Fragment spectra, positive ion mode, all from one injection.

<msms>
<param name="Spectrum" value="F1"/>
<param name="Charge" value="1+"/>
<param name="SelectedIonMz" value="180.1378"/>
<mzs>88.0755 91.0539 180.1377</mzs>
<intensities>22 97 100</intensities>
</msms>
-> Composition C11H18NO+; not identified further. It comes off at 0.6 min.
Fragment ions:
  88.0755 = C4H10NO+
  91.0539 = C7H7+
  180.1377 = C11H18NO+ precursor

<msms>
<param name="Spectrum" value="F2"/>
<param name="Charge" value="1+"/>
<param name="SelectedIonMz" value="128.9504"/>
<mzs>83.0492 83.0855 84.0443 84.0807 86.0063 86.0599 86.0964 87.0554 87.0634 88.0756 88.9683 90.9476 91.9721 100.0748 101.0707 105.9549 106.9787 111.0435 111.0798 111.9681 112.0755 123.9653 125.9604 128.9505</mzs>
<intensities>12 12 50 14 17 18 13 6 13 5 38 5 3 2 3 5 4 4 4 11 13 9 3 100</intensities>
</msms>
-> No confident formula. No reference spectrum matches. It comes off at 1.0 min.

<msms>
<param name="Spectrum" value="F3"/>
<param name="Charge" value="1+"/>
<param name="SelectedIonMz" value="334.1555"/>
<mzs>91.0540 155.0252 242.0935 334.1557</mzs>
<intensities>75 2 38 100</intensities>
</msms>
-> Best ion formula, uncertain: C19H25ClNO2+. It comes off at 3.5 min.
Fragment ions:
  91.0540 = C7H7+
  242.0935 = C12H17ClNO2+
  334.1557 = C19H25ClNO2+ precursor

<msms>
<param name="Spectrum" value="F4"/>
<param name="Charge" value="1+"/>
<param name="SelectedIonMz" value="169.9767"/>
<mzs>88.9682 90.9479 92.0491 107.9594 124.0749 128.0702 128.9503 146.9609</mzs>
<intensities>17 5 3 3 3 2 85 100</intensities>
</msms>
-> Likely inorganic or metal-containing ion. It comes off at 3.6 min.

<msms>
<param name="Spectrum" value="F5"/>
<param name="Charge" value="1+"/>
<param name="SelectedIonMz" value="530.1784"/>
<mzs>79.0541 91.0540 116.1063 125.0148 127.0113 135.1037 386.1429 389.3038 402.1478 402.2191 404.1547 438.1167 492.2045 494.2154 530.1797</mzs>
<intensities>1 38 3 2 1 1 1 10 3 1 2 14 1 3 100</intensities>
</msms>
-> Low-mass fragments fit 116.1063 C6H14NO+, 91.0540 C7H7+. Possible markers: 91.0540 (benzyl or tropylium). No confident formula. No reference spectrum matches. It comes off at 4.6 min.

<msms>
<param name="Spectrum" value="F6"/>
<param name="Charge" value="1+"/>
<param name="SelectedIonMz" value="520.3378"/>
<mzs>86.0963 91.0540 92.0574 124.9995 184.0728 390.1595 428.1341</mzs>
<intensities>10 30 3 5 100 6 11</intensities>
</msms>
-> Probably LPC 18:2, C26H50NO7P, as [M+H]+. It comes off at 4.8 min.
Fragment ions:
  86.0963 = C5H12N+
  91.0540 = C7H7+
  124.9995 = C2H6O4P+
  184.0728 = C5H15NO4P+

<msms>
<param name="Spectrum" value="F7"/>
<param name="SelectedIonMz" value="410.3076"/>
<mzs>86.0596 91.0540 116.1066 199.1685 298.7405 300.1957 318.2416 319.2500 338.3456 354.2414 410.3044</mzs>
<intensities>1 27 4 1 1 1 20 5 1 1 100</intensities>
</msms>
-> Low-mass fragments fit 116.1066 C6H14NO+, 91.0540 C7H7+. Possible markers: 91.0540 (benzyl or tropylium). Tentative formulas, best first: C24H44NO2S+, score 0.38. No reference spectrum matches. It comes off at 4.8 min.

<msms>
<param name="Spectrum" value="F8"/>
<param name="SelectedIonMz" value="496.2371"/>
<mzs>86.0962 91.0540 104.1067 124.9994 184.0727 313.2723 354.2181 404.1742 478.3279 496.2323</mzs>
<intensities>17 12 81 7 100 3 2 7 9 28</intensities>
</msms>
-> Low-mass fragments fit 104.1067 C5H14NO+, 91.0540 C7H7+, 86.0962 C5H12N+. Possible markers: 104.1067 (choline). No confident formula. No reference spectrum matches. It comes off at 5.1 min.

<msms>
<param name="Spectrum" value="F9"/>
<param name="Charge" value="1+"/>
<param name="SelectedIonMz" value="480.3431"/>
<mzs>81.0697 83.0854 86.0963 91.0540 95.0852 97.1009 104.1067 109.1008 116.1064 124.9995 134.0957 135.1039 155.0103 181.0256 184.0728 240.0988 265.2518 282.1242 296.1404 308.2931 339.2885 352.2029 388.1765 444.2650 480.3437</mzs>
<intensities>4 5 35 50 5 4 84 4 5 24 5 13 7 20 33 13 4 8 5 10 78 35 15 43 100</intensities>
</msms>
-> Likely formula C24H50NO6P ([M+H]+, ion C24H51NO6P+). Likely class: Glycerophospholipids. It comes off at 5.2 min.
Fragment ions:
  81.0697 = C6H9+
  83.0854 = C6H11+
  86.0963 = C5H12N+
  91.0540 = C7H7+
  95.0852 = C7H11+
  97.1009 = C7H13+
  104.1067 = C5H14NO+
  109.1008 = C8H13+
  116.1064 = C6H14NO+
  124.9995 = C2H6O4P+
  134.0957 = C9H12N+
  135.1039 = C9H13N+•
  155.0103 = C3H8O5P+
  181.0256 = C5H10O5P+
  184.0728 = C5H15NO4P+
  240.0988 = C8H19NO5P+
  265.2518 = C18H33O+
  308.2931 = C20H38NO+
  339.2885 = C21H39O3+
  480.3437 = C24H51NO6P+ precursor

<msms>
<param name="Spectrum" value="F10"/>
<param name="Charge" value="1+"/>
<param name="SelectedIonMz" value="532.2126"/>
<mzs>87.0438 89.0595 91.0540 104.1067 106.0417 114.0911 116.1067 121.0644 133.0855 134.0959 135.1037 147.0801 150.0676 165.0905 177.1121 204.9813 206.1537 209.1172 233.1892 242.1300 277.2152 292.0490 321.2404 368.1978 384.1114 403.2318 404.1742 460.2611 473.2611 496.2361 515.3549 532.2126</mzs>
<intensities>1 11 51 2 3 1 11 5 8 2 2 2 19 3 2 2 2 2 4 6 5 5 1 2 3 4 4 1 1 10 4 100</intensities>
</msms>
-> Precursor loses HCl to 496.2361. Low-mass fragments fit 133.0855 C6H13O3+, 121.0644 C8H9O+, 116.1067 C6H14NO+, 91.0540 C7H7+, 89.0595 C4H9O2+. Possible markers: 133.0855 (polyethylene glycol unit), 91.0540 (benzyl or tropylium), 89.0595 (polyethylene glycol unit). No confident formula. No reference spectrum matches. It comes off at 5.2 min.

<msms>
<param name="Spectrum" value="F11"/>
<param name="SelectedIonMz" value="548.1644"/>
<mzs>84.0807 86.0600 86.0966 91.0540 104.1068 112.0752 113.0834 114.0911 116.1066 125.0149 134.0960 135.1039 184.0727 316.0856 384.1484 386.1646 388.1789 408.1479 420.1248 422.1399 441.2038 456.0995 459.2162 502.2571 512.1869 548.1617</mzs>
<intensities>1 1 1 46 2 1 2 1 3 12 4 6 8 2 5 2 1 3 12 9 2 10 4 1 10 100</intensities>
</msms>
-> Precursor loses HCl to 512.1869. Low-mass fragments fit 134.0960 C9H12N+, 116.1066 C6H14NO+, 91.0540 C7H7+. Possible markers: 91.0540 (benzyl or tropylium). No confident formula. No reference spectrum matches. It comes off at 5.3 min.

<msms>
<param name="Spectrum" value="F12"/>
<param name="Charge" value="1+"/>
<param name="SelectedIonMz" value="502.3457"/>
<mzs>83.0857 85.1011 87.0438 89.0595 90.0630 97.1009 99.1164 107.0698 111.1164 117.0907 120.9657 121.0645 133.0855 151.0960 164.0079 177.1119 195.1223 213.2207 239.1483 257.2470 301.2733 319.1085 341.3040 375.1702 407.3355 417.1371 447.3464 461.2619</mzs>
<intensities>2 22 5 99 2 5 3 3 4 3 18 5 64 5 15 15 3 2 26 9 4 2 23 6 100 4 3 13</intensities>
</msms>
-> Low-mass fragments fit 151.0960 C6H15O4+, 133.0855 C6H13O3+, 97.1009 C7H13+, 89.0595 C4H9O2+, 85.1011 C6H13+. Possible markers: 133.0855 (polyethylene glycol unit), 89.0595 (polyethylene glycol unit). No confident formula. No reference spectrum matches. It comes off at 5.4 min.

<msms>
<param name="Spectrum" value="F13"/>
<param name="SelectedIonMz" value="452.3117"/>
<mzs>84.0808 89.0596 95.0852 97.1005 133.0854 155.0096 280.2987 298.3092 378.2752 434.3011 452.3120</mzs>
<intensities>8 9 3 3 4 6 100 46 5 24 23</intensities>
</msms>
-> Tentatively the lipid LPE O-17:1 (C22H46NO6P, [M+H]+). It comes off at 5.4 min.
Fragment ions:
  84.0808 = C5H10N+
  155.0096 = C3H8O5P+
  280.2987 = C19H38N+
  298.3092 = C19H40NO+
  378.2752 = C19H41NO4P+
  434.3011 = C22H45NO5P+
  452.3120 = C22H47NO6P+ precursor

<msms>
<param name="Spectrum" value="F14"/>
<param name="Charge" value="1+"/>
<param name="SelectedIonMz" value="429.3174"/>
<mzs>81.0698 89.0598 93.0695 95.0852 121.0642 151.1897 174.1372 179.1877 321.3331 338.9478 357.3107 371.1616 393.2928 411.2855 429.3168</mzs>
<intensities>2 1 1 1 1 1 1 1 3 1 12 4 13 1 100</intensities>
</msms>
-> Best ion formula, uncertain: C22H46NaO6+. A better scan would help confirm this. It comes off at 5.4 min.

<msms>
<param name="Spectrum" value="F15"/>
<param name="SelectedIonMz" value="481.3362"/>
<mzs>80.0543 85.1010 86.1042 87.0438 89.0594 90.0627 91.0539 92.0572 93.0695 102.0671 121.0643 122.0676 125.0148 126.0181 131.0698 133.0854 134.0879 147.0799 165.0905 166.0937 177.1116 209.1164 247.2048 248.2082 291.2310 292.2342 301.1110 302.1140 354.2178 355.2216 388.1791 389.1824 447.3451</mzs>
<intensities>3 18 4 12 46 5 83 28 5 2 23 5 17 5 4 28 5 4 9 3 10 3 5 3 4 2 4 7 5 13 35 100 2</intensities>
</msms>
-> Low-mass fragments fit 133.0854 C6H13O3+, 121.0643 C8H9O+, 91.0539 C7H7+, 89.0594 C4H9O2+, 87.0438 C4H7O2+, 85.1010 C6H13+. Possible markers: 133.0854 (polyethylene glycol unit), 91.0539 (benzyl or tropylium), 89.0594 (polyethylene glycol unit). No confident formula. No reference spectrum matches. It comes off at 5.5 min.

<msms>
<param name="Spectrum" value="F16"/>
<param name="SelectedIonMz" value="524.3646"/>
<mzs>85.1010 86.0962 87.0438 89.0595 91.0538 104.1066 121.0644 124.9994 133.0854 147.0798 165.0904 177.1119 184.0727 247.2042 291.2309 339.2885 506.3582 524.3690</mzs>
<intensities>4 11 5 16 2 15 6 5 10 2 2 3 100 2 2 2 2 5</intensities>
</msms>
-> Low-mass fragments fit 133.0854 C6H13O3+, 121.0644 C8H9O+, 104.1066 C5H14NO+, 89.0595 C4H9O2+, 86.0962 C5H12N+. Possible markers: 104.1066 (choline), 89.0595 (polyethylene glycol unit). No confident formula. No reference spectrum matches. It comes off at 5.5 min.

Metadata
Organism or sample type: Homo sapiens
MS platform: Q Exactive
Clinical group: no disease reported
Material: tooth powder
Method: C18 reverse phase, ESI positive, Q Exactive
Extract: methanol-water (1:1)
Data set: phase2 1000 teeth
Keywords: Teeth, Stains
